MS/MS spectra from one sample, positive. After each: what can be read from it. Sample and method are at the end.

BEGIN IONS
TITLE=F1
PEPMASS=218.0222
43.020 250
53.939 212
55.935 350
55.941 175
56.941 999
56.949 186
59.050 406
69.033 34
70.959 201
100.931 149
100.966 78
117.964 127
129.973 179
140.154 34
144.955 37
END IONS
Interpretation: Reads as inorganic or metal-containing ion. Estimated probability 0.65. Retention 1309 s. Collision energy 20.

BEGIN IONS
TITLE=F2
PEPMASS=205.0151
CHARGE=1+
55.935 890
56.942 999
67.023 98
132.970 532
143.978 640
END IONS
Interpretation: Reads as inorganic or metal-containing ion. Estimated probability 0.80. Retention 1308 s. Collision energy 20.

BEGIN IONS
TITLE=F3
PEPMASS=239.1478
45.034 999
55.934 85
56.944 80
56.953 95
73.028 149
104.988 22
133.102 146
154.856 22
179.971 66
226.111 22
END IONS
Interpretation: Likely formula C10H22O6 ([M+H]+, ion C10H23O6+). A better scan would help confirm this. Estimated probability 0.92. The spectrum may be mixed. Retention 1309 s. Collision energy 20.
Structure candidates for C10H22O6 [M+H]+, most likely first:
pentaethylene glycol, OCCOCCOCCOCCOCCO (0.46)
not listed (0.54)
Peaks:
m/z 45.034 C2H5O+ (loss of C8H18O5)
m/z 73.028 C3H5O2+ (loss of C7H18O4)

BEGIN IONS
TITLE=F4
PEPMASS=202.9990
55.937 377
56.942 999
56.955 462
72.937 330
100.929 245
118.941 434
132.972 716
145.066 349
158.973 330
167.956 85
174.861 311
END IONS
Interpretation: Reads as inorganic or metal-containing ion. Estimated probability 0.65. Retention 1307 s. Collision energy 20.

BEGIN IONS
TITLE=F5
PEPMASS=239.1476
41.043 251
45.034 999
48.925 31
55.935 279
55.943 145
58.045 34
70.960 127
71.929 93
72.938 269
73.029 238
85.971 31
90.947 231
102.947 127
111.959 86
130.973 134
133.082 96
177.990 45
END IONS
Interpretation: Composition C10H23O6+; not identified further. A better scan would help confirm this. Some main peaks are unassigned, so the spectrum may be mixed. The spectrum may be mixed. Retention 1308 s. Collision energy 20.

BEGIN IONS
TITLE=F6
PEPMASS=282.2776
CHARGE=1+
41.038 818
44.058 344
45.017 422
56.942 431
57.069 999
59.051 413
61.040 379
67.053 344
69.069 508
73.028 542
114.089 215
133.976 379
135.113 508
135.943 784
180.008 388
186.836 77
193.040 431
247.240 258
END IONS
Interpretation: Tentative composition C18H36NO+. Some main peaks are unassigned, so the spectrum may be mixed. Retention 1307 s. Collision energy 20.

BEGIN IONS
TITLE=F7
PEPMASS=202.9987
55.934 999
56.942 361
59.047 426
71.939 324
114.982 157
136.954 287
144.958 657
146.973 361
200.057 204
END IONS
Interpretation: Reads as inorganic or metal-containing ion. Estimated probability 0.65. Retention 1308 s. Collision energy 20.

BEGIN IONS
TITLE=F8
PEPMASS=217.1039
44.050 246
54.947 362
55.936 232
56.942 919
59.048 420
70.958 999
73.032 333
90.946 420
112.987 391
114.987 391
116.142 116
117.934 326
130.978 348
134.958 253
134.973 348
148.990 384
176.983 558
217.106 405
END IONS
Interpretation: Reads as inorganic or metal-containing ion. A better scan would help confirm this. Estimated probability 0.78. Retention 1309 s. Collision energy 20.

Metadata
Sample origin: Homo sapiens
Mass spectrometer: Bruker TIMS tof MS
Material: urine
Extract: FASP residue (concentrate)
Sample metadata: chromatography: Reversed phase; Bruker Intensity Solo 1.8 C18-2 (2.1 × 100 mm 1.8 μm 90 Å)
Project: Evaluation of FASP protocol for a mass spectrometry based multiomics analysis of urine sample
